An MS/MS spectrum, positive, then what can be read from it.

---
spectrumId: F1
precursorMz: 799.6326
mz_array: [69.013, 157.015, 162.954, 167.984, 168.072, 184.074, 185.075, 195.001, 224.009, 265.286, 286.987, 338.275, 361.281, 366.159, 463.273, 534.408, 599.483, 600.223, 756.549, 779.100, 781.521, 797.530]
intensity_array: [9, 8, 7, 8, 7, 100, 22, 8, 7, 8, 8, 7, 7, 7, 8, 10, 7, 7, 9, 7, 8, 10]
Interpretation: Tentative composition C45H88N2O7P+. RT = 8.4 min

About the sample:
Mass spectrometer: maXis
Method: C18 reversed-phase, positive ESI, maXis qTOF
Run type: blank
Title: Cross Sectional CF Sputum Samples
Accession: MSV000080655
